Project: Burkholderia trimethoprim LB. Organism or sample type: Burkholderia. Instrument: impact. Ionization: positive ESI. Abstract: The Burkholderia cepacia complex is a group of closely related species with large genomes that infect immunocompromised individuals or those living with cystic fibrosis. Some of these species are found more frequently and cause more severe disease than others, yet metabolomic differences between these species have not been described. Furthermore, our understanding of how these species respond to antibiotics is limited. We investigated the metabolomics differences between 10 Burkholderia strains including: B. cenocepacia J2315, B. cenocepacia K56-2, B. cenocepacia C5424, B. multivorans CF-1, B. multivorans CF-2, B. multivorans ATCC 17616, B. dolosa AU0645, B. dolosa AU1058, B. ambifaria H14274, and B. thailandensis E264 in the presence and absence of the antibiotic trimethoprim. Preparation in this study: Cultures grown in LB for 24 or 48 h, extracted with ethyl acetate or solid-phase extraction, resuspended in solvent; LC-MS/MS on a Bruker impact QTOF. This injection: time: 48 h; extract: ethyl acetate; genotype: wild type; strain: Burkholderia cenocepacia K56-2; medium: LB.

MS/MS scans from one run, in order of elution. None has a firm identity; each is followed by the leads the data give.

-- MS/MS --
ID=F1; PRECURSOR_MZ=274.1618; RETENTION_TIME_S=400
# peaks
[86.0054,53]
[102.0539,59] [C4H8NO2+ (loss of C9H16O3)]
[112.0385,198] [C5H6NO2+ (loss of C8H18O3)]
[115.0386,37]
[116.0489,33]
[127.1106,42] [C8H15O+ (loss of C5H9NO4)]
[130.0492,349] [C5H8NO3+ (loss of C8H16O2)]
[132.0105,64]
[144.0437,999] [C9H6NO+ (loss of C4H18O4)]
[145.0470,86]
[148.0597,140] [C5H10NO4+ (loss of C8H14O)]
[240.9674,66]
[255.9909,163]
[274.1647,177] [C13H24NO5+ (precursor)]
Annotation: Ion C13H24NO5+, likely [M+H]+ of C13H23NO5; structure open. (p = 0.74).
Chance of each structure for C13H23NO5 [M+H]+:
- Glu-C8:0, CCCCCCCC(=O)NC(CCC(=O)O)C(=O)O 27%
- not listed 73%

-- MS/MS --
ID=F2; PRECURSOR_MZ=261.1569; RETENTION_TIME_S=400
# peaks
[98.0591,77] [C5H8NO+ (loss of C10H13NO)]
[116.0492,48] [C8H6N+ (loss of C7H15NO2)]
[116.0692,72]
[117.0569,42]
[134.0806,55]
[143.0600,176] [C9H7N2+ (loss of C6H14O2)]
[144.0678,697] [C9H8N2+•]
[161.0703,501] [C9H9N2O+ (loss of C6H12O)]
[162.0732,81]
[242.1736,209]
[243.1781,52]
[259.1209,68]
[261.1590,999] [C15H21N2O2+ (precursor)]
Annotation: Best ion formula, uncertain: C15H21N2O2+. (p = 0.58)

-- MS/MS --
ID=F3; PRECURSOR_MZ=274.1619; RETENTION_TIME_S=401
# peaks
[86.0052,50]
[102.0548,61] [C4H8NO2+ (loss of C9H16O3)]
[112.0390,208] [C5H6NO2+ (loss of C8H18O3)]
[115.0386,51] [C5H7O3+ (loss of C8H17NO2)]
[116.0488,37]
[127.1108,63] [C8H15O+ (loss of C5H9NO4)]
[130.0493,308] [C5H8NO3+ (loss of C8H16O2)]
[132.0103,62]
[144.0441,999] [C9H6NO+ (loss of C4H18O4)]
[145.0468,82]
[148.0602,158] [C5H10NO4+ (loss of C8H14O)]
[240.9673,83]
[255.9918,119]
[274.1653,147] [C13H24NO5+ (precursor)]
Annotation: Ion C13H24NO5+, likely [M+H]+ of C13H23NO5; structure open. (p = 0.74).
Chance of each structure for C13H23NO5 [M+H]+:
- Glu-C8:0, CCCCCCCC(=O)NC(CCC(=O)O)C(=O)O 27%
- not listed 73%

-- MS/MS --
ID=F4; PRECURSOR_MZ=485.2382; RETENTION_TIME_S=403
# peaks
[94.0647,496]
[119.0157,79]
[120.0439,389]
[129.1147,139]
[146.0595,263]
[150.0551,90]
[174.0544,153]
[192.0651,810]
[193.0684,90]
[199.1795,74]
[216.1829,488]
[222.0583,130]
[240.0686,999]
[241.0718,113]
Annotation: Ranked ion formulas (unconfirmed): C22H37N4O6S+ 0.09. By mass alone: 94.0647 C6H8N+.

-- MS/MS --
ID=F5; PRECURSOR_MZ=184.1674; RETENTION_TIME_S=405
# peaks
[71.0850,55] [C5H11+ (loss of C6H11NO)]
[84.0805,117] [C5H10N+ (loss of C6H12O)]
[86.0958,340] [C5H12N+ (loss of C6H10O)]
[99.0798,277] [C6H11O+ (loss of C5H11N)]
[116.1069,278] [C6H14NO+ (loss of C5H8)]
[123.0915,70]
[128.1065,259] [C7H14NO+ (loss of C4H8)]
[150.1098,119]
[165.1340,63]
[182.1367,211]
[184.1692,999] [C11H22NO+ (precursor)]
Annotation: Ion C11H22NO+, likely [M+H]+ of C11H21NO; structure open. (p = 0.79).
Chance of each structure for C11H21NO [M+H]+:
- 3-methyl-N-[(E)-pent-3-enyl]pentanamide, CC=CCCNC(=O)CC(C)CC 9%
- N-pent-4-enylhexanamide, C=CCCCNC(=O)CCCCC 4%
- not listed 87%

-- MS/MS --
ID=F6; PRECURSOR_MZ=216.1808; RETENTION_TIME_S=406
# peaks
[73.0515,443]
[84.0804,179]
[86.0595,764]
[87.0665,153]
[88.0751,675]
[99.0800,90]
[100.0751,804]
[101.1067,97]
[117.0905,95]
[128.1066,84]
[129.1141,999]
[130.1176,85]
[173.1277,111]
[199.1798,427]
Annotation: Ranked ion formulas (unconfirmed): C9H22N5O+ 0.09. By mass alone: 101.1067 C5H13N2+.

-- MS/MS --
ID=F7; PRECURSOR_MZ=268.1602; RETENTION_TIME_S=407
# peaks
[95.0333,220]
[108.0413,144] [C4H7NNaO+ (loss of C7H16N2O2)]
[110.0572,85] [C4H9NNaO+ (loss of C7H14N2O2)]
[122.0569,371] [C5H9NNaO+ (loss of C6H14N2O2)]
[151.0960,999]
[152.1011,81]
[166.0831,67] [C7H13NNaO2+ (loss of C4H10N2O)]
[183.0858,610]
[184.0894,44]
[195.1094,994] [C8H16N2NaO2+ (loss of C3H7NO)]
[196.1123,88]
[238.1646,446]
[239.1673,76]
[268.1626,356] [C11H23N3NaO3+ (precursor)]
Annotation: Ion C11H23N3NaO3+, likely [M+Na]+ of C11H23N3O3; structure open. This ion alone may not settle the call. (p = 0.88)

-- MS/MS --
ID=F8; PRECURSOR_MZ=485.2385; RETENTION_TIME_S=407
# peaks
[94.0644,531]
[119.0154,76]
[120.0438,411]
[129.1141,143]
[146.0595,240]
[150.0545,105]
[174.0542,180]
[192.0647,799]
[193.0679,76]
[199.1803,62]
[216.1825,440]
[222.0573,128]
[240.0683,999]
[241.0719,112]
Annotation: Ranked ion formulas (unconfirmed): C22H37N4O6S+ 0.09. By mass alone: 94.0644 C6H8N+.

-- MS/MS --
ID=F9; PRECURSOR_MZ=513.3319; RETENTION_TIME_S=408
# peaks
[95.0335,74]
[108.0411,41] [C4H7NNaO+]
[110.0567,32]
[122.0568,109] [C5H9NNaO+]
[151.0959,216]
[166.0831,23]
[183.0859,116] [C6H15O6+]
[195.1095,282] [C8H16N2NaO2+]
[196.1126,24]
[238.1643,141]
[268.1623,999] [C11H23N3NaO3+]
[269.1656,122]
Annotation: Ion C22H46N6NaO6+, likely [2M+Na]+ of C11H23N3O3; structure open. This ion alone may not settle the call. (p = 0.88)

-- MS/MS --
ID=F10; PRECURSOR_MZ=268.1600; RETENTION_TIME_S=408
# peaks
[95.0336,227]
[108.0414,127] [C4H7NNaO+ (loss of C7H16N2O2)]
[110.0569,97] [C4H9NNaO+ (loss of C7H14N2O2)]
[122.0569,348] [C5H9NNaO+ (loss of C6H14N2O2)]
[151.0960,892]
[152.0998,98]
[166.0826,81] [C7H13NNaO2+ (loss of C4H10N2O)]
[183.0859,587]
[184.0892,42]
[195.1097,999] [C8H16N2NaO2+ (loss of C3H7NO)]
[196.1122,99]
[238.1645,429]
[239.1684,68]
[268.1625,358] [C11H23N3NaO3+ (precursor)]
Annotation: Ion C11H23N3NaO3+, likely [M+Na]+ of C11H23N3O3; structure open. This ion alone may not settle the call. (p = 0.87)

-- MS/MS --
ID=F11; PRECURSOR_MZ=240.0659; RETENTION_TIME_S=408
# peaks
[92.0488,123] [C6H6N+ (loss of C5H8O3S)]
[94.0645,567] [C6H8N+ (loss of C5H6O3S)]
[99.0070,82] [C4H3O3+ (loss of C7H11NS)]
[104.0488,59] [C7H6N+ (loss of C4H8O3S)]
[119.0156,86] [C4H7O2S+ (loss of C7H7NO)]
[120.0435,999] [C7H6NO+ (loss of C4H8O2S)]
[121.0467,75]
[132.0435,167] [C8H6NO+ (loss of C3H8O2S)]
[146.0592,726] [C9H8NO+ (loss of C2H6O2S)]
[147.0624,64]
[150.0545,106] [C8H8NO2+ (loss of C3H6OS)]
[174.0541,235] [C10H8NO2+ (loss of CH6OS)]
[192.0645,490] [C10H10NO3+ (loss of CH4S)]
[194.0629,69] [C10H12NOS+ (loss of CH2O2)]
Annotation: Tentatively Thiobutacin, CSC(CC(=O)c1ccccc1N)C(=O)O (C11H13NO3S, [M+H]+). (p = 0.69).
Chance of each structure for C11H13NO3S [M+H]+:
- Thiobutacin, CSC(CC(=O)c1ccccc1N)C(=O)O 69%
- 4-anilino-2-methylsulfanyl-4-oxobutanoic acid, CSC(CC(=O)Nc1ccccc1)C(=O)O 6%
- not listed 25%

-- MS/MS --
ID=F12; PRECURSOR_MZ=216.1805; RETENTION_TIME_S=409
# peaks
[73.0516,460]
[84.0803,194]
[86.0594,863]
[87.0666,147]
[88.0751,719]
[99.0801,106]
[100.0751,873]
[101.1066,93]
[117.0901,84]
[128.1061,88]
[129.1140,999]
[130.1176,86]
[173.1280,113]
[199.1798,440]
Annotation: Ranked ion formulas (unconfirmed): C9H22N5O+ 0.60. If right, neutral C9H21N5O, [M+H]+. Assuming C9H22N5O+: fragment formulas: 129.1140 C5H13N4+, 128.1061 C7H14NO+, 101.1066 C5H13N2+, 100.0751 C5H10NO+, 99.0801 C6H11O+, 88.0751 C4H10NO+, 86.0594 C4H8NO+, 84.0803 C5H10N+.

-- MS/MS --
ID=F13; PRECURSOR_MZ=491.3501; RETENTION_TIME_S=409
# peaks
[73.0515,45]
[86.0594,59] [C4H8NO+]
[88.0751,33]
[100.0750,67] [C5H10NO+]
[128.1063,30]
[129.1140,299] [C5H13N4+]
[130.1176,25]
[161.1038,23]
[173.1277,28]
[186.1480,22]
[199.1797,132] [C11H23N2O+]
[216.1825,999]
[217.1856,121]
[246.1805,44] [C11H24N3O3+]
Annotation: Ion C22H47N6O6+, likely [2M+H]+ of C11H23N3O3; structure open. This ion alone may not settle the call. (p = 0.74)

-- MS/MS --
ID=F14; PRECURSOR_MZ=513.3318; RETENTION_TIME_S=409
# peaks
[95.0334,74]
[108.0414,43] [C4H7NNaO+]
[110.0568,32]
[122.0570,107] [C5H9NNaO+]
[151.0960,210] [C6H15O4+]
[152.1004,21]
[183.0857,121]
[195.1096,296] [C8H16N2NaO2+]
[196.1129,25]
[238.1646,142]
[268.1624,999] [C11H23N3NaO3+]
[269.1653,119]
Annotation: Ion C22H46N6NaO6+, likely [2M+Na]+ of C11H23N3O3; structure open. This ion alone may not settle the call. (p = 0.88)

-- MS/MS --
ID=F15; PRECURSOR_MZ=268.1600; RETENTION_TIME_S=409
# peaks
[95.0336,214]
[108.0414,138] [C4H7NNaO+ (loss of C7H16N2O2)]
[110.0574,83] [C4H9NNaO+ (loss of C7H14N2O2)]
[122.0567,399] [C5H9NNaO+ (loss of C6H14N2O2)]
[151.0960,956]
[152.0997,103]
[166.0834,72] [C7H13NNaO2+ (loss of C4H10N2O)]
[183.0858,638]
[195.1096,999] [C8H16N2NaO2+ (loss of C3H7NO)]
[196.1140,79]
[206.1503,47]
[238.1640,460]
[239.1676,57]
[268.1624,374] [C11H23N3NaO3+ (precursor)]
Annotation: Ion C11H23N3NaO3+, likely [M+Na]+ of C11H23N3O3; structure open. This ion alone may not settle the call. (p = 0.80)

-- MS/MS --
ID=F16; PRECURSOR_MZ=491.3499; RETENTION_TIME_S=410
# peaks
[73.0514,65]
[86.0592,82] [C4H8NO+]
[88.0750,42] [C4H10NO+]
[100.0750,95] [C5H10NO+]
[128.1063,33]
[129.1139,386] [C5H13N4+]
[130.1172,29]
[161.1039,28]
[173.1281,36]
[186.1479,26]
[199.1796,154] [C11H23N2O+]
[216.1822,999] [C9H22N5O+]
[217.1856,117]
[246.1800,42] [C11H24N3O3+]
Annotation: Ion C22H47N6O6+, likely [2M+H]+ of C11H23N3O3; structure open. This ion alone may not settle the call. (p = 0.71)

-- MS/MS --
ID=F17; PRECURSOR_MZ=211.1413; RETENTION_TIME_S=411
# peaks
[70.0646,195] [C4H8N+ (loss of C7H11NO2)]
[86.0963,182] [C5H12N+ (loss of C6H7NO2)]
[98.0599,175] [C5H8NO+ (loss of C6H11NO)]
[114.0908,52] [C6H12NO+ (loss of C5H7NO)]
[123.0907,65] [C7H11N2+ (loss of C4H8O2)]
[138.1265,61] [C9H16N+ (loss of C2H3NO2)]
[153.1012,99] [C8H13N2O+ (loss of C3H6O)]
[154.0738,90] [C7H10N2O2+•]
[169.0753,71]
[183.1473,83]
[193.0740,54]
[209.1644,177]
[211.1432,999] [C11H19N2O2+ (precursor)]
Annotation: Likely Cyclo(proline-leucine), CC(C)CC1NC(=O)C2CCCN2C1=O or a close isomer (C11H18N2O2, [M+H]+). (p = 0.75).
Chance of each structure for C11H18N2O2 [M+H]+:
- Cyclo(proline-leucine), CC(C)CC1NC(=O)C2CCCN2C1=O 19%
- not listed 81%

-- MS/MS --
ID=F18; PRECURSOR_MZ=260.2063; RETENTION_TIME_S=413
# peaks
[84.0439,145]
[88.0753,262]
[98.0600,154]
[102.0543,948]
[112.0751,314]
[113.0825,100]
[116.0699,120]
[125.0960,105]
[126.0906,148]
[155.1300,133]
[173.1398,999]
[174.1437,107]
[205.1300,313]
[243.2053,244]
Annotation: No confident match or formula.

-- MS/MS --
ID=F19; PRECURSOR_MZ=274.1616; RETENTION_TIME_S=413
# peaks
[86.0054,59]
[102.0542,36]
[111.9842,32]
[112.0387,101] [C5H6NO2+ (loss of C8H18O3)]
[115.0386,22]
[116.0486,36]
[127.1112,35]
[130.0490,186] [C5H8NO3+ (loss of C8H16O2)]
[132.0104,72]
[144.0435,999] [C9H6NO+ (loss of C4H18O4)]
[145.0472,88]
[148.0595,119] [C5H10NO4+ (loss of C8H14O)]
[274.1641,104] [C13H24NO5+ (precursor)]
Annotation: Ion C13H24NO5+, likely [M+H]+ of C13H23NO5; structure open. (p = 0.74).
Chance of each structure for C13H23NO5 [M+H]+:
- Glu-C8:0, CCCCCCCC(=O)NC(CCC(=O)O)C(=O)O 27%
- not listed 73%

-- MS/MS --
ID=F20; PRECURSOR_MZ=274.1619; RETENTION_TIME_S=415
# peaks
[86.0054,62]
[102.0545,29]
[111.9843,24]
[112.0386,101] [C5H6NO2+ (loss of C8H18O3)]
[115.0381,24]
[116.0485,33]
[127.1114,40] [C8H15O+ (loss of C5H9NO4)]
[130.0491,220] [C5H8NO3+ (loss of C8H16O2)]
[132.0108,69]
[144.0436,999] [C9H6NO+ (loss of C4H18O4)]
[145.0466,85]
[148.0598,114] [C5H10NO4+ (loss of C8H14O)]
[150.0758,25]
[274.1638,108] [C13H24NO5+ (precursor)]
Annotation: Ion C13H24NO5+, likely [M+H]+ of C13H23NO5; structure open. Class: Carboxylic acids and derivatives. (p = 0.74).
Chance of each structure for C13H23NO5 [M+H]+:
- Glu-C8:0, CCCCCCCC(=O)NC(CCC(=O)O)C(=O)O 27%
- not listed 73%

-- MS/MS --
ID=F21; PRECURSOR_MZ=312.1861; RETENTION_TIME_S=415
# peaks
[124.0361,573] [C4H7NNaO2+ (loss of C9H20N2O2)]
[125.0430,82]
[138.0524,204] [C5H9NNaO2+ (loss of C8H18N2O2)]
[144.0436,133] [C9H6NO+ (loss of C4H21N2NaO3)]
[166.0824,141]
[178.1193,86] [C9H17NNaO+ (loss of C4H10N2O3)]
[195.1223,926]
[196.1254,90]
[227.1124,999]
[228.1149,108]
[239.1361,633] [C10H20N2NaO3+ (loss of C3H7NO)]
[240.1386,103]
[282.1904,350]
[312.1884,358] [C13H27N3NaO4+ (precursor)]
Annotation: Ion C13H27N3NaO4+, likely [M+Na]+ of C13H27N3O4; structure open. This ion alone may not settle the call. (p = 0.82)

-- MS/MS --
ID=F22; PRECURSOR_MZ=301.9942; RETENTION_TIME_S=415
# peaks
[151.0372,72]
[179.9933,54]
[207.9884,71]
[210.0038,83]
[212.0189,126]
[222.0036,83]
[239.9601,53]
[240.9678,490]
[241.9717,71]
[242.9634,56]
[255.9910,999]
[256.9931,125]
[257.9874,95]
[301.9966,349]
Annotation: Reads as metal adduct ion. (p = 0.57)

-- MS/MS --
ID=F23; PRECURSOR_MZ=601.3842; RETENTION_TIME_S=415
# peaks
[95.0341,38]
[124.0359,278] [C4H7NNaO2+]
[125.0428,33]
[138.0519,52] [C5H9NNaO2+]
[166.0825,41]
[195.1222,285] [C8H19O5+]
[196.1266,28]
[227.1121,325]
[228.1145,35]
[239.1361,344] [C10H20N2NaO3+]
[240.1392,37]
[282.1909,98]
[312.1888,999] [C13H27N3NaO4+]
[313.1929,147]
Annotation: Best ion formula, uncertain: C26H54N6NaO8+. (p = 0.71)

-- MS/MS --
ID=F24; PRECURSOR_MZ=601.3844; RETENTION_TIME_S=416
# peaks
[95.0337,33]
[124.0362,299] [C4H7NNaO2+]
[125.0433,33]
[138.0519,49] [C5H9NNaO2+]
[166.0831,55] [C7H13NNaO2+]
[195.1227,267]
[196.1273,28]
[227.1123,349]
[228.1154,29]
[239.1363,352] [C10H20N2NaO3+]
[240.1396,38]
[282.1915,100]
[312.1892,999] [C13H27N3NaO4+]
[313.1924,134]
Annotation: Best ion formula, uncertain: C26H54N6NaO8+. (p = 0.71)

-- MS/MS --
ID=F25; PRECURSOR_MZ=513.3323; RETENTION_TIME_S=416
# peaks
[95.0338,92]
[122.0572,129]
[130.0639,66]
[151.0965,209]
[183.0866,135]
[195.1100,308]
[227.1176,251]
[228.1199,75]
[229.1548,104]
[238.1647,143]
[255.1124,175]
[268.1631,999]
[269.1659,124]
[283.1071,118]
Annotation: By mass alone: 130.0639 C9H8N+.

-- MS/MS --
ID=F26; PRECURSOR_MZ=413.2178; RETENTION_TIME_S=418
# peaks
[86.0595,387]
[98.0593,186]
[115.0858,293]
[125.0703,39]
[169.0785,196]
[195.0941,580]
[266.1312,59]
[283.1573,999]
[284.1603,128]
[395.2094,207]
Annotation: Ranked ion formulas (unconfirmed): C19H33N4O4S+ 0.48. Precursor loses H2O to 395.2094. By mass alone: 115.0858 C5H11N2O+, 86.0595 C4H8NO+.

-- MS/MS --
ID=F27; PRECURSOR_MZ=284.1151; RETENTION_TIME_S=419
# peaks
[130.0646,36] [C9H8N+ (loss of C10H6N2)]
[167.0595,36] [C11H7N2+ (loss of C8H7N)]
[239.0846,40]
[284.1177,999] [C19H14N3+ (precursor)]
Annotation: Ion C19H14N3+, likely [M+H]+ of C19H13N3; structure open. (p = 0.83).
Chance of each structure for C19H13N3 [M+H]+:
- Marinoquinoline E, c1ccc2c(c1)nc(-c1c[nH]c3ccccc13)c1[nH]ccc12 37%
- Eudistomin U, c1ccc2c(-c3nccc4c3[nH]c3ccccc34)c[nH]c2c1 11%
- 1-(3-indol-1-ylprop-1-ynyl)phthalazine, C(#Cc1nncc2ccccc12)Cn1ccc2ccccc21 6%
- not listed 46%

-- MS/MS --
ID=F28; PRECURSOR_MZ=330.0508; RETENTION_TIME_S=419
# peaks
[111.9844,192] [C4H2NOS+]
[141.0111,169] [C5H5N2OS+ (loss of C10H7NO3)]
[144.0437,999] [C9H6NO+ (*C(=O)c1c[nH]c2ccccc12)]
[145.0472,114]
[187.0162,86] [C6H7N2O3S+ (*c1nc(C(=O)NCC(=O)O)cs1)]
[204.1492,62]
[273.0325,62] [C13H9N2O3S+ (loss of C2H3NO)]
[284.0493,88] [C14H10N3O2S+ (loss of CH2O2)]
[330.0534,196] [C15H12N3O4S+ (precursor)]
Annotation: [M+H]+ of C15H11N3O4S, probably Indolokine A3, O=C(O)CNC(=O)c1csc(C(=O)c2c[nH]c3ccccc23)n1. (p = 0.79).
Chance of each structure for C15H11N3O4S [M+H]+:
- Indolokine A3, O=C(O)CNC(=O)c1csc(C(=O)c2c[nH]c3ccccc23)n1 79%
- not listed 21%

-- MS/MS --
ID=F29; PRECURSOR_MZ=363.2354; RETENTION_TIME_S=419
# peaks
[164.1296,144] [C10H16N2+•]
[177.1373,43] [C11H17N2+ (loss of C8H14N2O3)]
[179.1539,999] [C11H19N2+ (loss of C8H12N2O3)]
[180.1573,128]
[187.1229,58] [C12H15N2+ (loss of C7H16N2O3)]
[204.1485,254] [C12H18N3+ (loss of C7H13NO3)]
[205.1341,100]
[232.1435,64] [C13H18N3O+ (loss of C6H13NO2)]
[345.2274,474] [C19H29N4O2+ (loss of H2O)]
[346.2325,137]
[363.2384,297] [C19H31N4O3+ (precursor)]
Annotation: Best ion formula, uncertain: C19H31N4O3+. (p = 0.66)
